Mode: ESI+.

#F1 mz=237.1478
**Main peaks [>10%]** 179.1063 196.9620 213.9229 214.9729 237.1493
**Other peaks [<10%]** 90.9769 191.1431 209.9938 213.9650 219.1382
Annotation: Ion formula C14H21O3+; adduct and structure open. A better scan would help confirm this. Some main peaks are unassigned, so the spectrum may be mixed. It comes off at 8.3 min.

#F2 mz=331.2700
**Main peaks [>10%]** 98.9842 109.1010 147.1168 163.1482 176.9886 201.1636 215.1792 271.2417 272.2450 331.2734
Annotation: Small ions: 109.1010 C8H13+. Formula: undetermined. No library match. It comes off at 9.3 min.

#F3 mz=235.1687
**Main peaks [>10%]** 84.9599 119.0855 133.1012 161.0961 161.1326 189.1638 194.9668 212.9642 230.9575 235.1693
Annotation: C15H23O2+; most likely C15H22O2 as [M+H]+. No structure assigned. It comes off at 6.7 min.
Fragment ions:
  119.0855: C9H11+ (C6H12O2 lost)
  133.1012: C10H13+ (C5H10O2 lost)
  161.0961: C11H13O+ (C4H10O lost)
  161.1326: C12H17+ (C3H6O2 lost)
  189.1638: C14H21+ (CH2O2 lost)
  235.1693: precursor

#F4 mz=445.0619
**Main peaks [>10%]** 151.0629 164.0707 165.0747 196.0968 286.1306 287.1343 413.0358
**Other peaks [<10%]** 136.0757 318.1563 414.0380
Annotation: Mass differences fit CH4O to 413.0358. Small ions: 136.0757 C8H10NO+. Formula: undetermined. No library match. It comes off at 6.8 min.

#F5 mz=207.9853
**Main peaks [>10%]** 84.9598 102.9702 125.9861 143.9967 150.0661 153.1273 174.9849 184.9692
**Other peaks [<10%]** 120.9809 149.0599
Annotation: Likely inorganic or metal-containing ion. It comes off at 9.4 min.

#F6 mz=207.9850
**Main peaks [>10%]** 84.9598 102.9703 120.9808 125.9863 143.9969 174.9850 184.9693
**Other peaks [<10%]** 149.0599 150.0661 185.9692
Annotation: Likely inorganic or metal-containing ion. It comes off at 8.5 min.

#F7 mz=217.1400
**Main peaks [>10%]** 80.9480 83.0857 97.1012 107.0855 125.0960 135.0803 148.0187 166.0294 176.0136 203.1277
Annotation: Formula: undetermined. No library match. It comes off at 9.3 min.

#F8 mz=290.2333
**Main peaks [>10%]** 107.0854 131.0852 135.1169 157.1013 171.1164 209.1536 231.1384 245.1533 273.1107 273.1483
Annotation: Formula: undetermined. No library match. It comes off at 6.5 min.

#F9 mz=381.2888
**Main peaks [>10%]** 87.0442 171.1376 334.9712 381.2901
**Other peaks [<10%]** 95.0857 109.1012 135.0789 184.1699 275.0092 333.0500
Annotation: Small ions: 109.1012 C8H13+, 95.0857 C7H11+, 87.0442 C4H7O2+. Formula: undetermined. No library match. It comes off at 9.2 min.

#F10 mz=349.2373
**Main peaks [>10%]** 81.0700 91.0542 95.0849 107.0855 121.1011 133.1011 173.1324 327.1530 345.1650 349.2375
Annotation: Ion formula C21H33O4+; adduct and structure open. It comes off at 9.7 min.
Fragment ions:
  81.0700: C6H9+
  91.0542: C7H7+
  95.0849: C7H11+
  107.0855: C8H11+
  121.1011: C9H13+
  133.1011: C10H13+
  173.1324: C13H17+ (C8H16O4 lost)
  349.2375: precursor

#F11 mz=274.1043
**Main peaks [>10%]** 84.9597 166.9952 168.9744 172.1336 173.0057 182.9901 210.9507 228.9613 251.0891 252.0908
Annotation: Formula: undetermined. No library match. It comes off at 6.3 min.

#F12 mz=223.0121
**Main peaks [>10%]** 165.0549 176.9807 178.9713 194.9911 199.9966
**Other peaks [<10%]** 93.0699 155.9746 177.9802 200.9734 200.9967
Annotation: Likely metal adduct ion. It comes off at 8.3 min.

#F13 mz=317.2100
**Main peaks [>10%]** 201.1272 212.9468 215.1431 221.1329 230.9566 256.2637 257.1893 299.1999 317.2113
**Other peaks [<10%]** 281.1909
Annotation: Ion formula C20H29O3+; adduct and structure open. It comes off at 8.7 min.

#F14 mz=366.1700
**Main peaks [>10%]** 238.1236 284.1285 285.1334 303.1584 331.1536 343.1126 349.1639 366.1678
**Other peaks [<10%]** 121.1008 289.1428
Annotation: C17H29NNaO4S+; most likely C17H29NO4S as [M+Na]+. No structure assigned. Another ion of the same compound would help confirm this. It comes off at 6.7 min.
Fragment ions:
  121.1008: C9H13+
  238.1236: C11H21NNaOS+ (C6H8O3 lost)
  284.1285: C12H23NNaO3S+ (C5H6O lost)
  366.1678: precursor

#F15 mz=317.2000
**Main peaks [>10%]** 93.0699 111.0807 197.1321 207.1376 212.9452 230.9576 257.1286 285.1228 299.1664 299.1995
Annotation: Small ions: 111.0807 C7H11O+, 93.0699 C7H9+. Formula: undetermined. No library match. It comes off at 7.0 min.

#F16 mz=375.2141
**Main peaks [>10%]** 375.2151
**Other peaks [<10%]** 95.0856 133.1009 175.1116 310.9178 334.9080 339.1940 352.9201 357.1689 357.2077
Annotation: Best ion formula, uncertain: C20H32NaO5+. It comes off at 7.4 min.

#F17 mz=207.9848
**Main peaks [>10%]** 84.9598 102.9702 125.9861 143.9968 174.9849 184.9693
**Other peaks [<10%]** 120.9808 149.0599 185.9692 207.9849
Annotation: Likely inorganic or metal-containing ion. It comes off at 7.6 min.

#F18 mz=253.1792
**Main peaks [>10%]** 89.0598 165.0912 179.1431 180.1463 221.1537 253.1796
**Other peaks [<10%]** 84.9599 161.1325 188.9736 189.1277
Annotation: C15H25O3+; most likely C15H24O3 as [M+H]+. No structure assigned. It comes off at 8.4 min.
Fragment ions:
  161.1325: C12H17+ (C3H8O3 lost)
  165.0912: C10H13O2+ (C5H12O lost)
  179.1431: C12H19O+ (C3H6O2 lost)
  189.1277: C13H17O+ (C2H8O2 lost)
  221.1537: C14H21O2+ (CH4O lost)
  253.1796: precursor

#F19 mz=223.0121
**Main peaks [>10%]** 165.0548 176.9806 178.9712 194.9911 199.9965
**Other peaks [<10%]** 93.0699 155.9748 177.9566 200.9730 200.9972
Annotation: Likely metal adduct ion. It comes off at 6.5 min.

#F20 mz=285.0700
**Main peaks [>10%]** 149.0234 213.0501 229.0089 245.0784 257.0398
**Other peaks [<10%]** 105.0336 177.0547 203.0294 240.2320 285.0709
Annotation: Mass differences fit C2H4 to 257.0398, C4H8 to 229.0089. Formula: undetermined. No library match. It comes off at 8.9 min.

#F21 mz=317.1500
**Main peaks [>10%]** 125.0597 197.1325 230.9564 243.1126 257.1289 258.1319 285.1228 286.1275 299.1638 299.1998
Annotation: C17H21N2O4+; most likely C17H20N2O4 as [M+H]+. No structure assigned. It comes off at 7.1 min.
Fragment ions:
  125.0597: C7H9O2+ (C10H12N2O2 lost)
  197.1325: C15H17+ (C2H4N2O4 lost)
  243.1126: C14H15N2O2+ (C3H6O2 lost)
  257.1289: C15H17N2O2+ (C2H4O2 lost)
  285.1228: C16H17N2O3+ (CH4O lost)

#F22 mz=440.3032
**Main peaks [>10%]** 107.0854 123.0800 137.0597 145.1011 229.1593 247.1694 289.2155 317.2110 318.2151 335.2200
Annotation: Small ions: 145.1011 C11H13+, 107.0854 C8H11+. Formula: undetermined. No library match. It comes off at 7.7 min.

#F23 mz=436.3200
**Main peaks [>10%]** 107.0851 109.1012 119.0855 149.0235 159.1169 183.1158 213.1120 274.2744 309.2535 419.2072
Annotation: Small ions: 159.1169 C12H15+, 119.0855 C9H11+, 109.1012 C8H13+, 107.0851 C8H11+. Formula: undetermined. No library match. It comes off at 7.5 min.

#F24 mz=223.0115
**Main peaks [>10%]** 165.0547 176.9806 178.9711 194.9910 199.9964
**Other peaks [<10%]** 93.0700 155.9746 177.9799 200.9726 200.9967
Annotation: Likely metal adduct ion. It comes off at 7.4 min.

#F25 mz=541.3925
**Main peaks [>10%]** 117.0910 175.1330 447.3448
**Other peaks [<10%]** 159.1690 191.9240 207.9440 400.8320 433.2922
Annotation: Best ion formula, uncertain: C27H57O10+. Another ion of the same compound would help confirm this. It comes off at 8.3 min.
Fragment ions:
  117.0910: C6H13O2+
  175.1330: C9H19O3+

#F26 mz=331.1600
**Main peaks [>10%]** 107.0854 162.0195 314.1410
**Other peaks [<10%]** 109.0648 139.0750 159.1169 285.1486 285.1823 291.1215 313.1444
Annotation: Small ions: 109.0648 C7H9O+, 107.0854 C8H11+. Formula: undetermined. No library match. It comes off at 6.4 min.

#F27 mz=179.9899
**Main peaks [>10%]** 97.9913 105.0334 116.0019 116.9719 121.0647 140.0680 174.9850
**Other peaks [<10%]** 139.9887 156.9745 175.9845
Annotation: Probably not a sample metabolite as such: calcium adduct ion, CaC5H6N3S+. It comes off at 9.0 min.

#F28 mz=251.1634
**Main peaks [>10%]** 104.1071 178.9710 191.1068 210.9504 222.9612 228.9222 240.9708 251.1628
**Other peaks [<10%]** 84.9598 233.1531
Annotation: Ion formula C15H23O3+; adduct and structure open. A better scan would help confirm this. Some main peaks are unassigned, so the spectrum may be mixed. It comes off at 7.8 min.

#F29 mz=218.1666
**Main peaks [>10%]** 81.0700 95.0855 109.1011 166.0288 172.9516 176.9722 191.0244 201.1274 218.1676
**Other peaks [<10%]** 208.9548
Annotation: Small ions: 109.1011 C8H13+, 95.0855 C7H11+, 81.0700 C6H9+. Formula: undetermined. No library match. It comes off at 8.1 min.

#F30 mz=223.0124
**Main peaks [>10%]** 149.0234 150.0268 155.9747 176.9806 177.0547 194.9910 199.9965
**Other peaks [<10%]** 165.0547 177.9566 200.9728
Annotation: Likely metal adduct ion. It comes off at 9.4 min.

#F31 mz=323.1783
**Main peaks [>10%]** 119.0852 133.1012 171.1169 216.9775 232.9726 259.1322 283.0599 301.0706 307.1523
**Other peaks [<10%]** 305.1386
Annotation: Small ions: 171.1169 C13H15+, 133.1012 C10H13+, 119.0852 C9H11+. Formula: undetermined. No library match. It comes off at 6.6 min.

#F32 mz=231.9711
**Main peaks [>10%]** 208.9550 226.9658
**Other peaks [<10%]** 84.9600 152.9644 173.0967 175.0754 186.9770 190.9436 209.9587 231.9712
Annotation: Likely inorganic or metal-containing ion. It comes off at 8.3 min.

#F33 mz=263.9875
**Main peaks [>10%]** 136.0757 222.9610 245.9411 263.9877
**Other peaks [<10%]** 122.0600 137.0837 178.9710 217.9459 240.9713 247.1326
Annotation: Mass differences fit C2H6O to 217.9459. Formula: undetermined. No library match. It comes off at 7.5 min.

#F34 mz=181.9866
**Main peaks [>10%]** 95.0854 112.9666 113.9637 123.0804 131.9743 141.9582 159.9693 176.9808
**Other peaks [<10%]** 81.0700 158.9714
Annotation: Likely inorganic or metal-containing ion. It comes off at 7.6 min.

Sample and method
Source given for the study: environmental samples
Acquired on: Q Exactive
Study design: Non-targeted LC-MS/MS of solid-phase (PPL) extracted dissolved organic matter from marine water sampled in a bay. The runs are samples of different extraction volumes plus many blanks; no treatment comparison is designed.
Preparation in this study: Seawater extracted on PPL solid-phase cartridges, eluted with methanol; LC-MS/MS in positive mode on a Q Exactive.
Run details: material: seawater dissolved organic matter; extract: PPL solid-phase extraction; method: positive mode
Title: Marine DOM Hawaii K-Bay Survey
Repository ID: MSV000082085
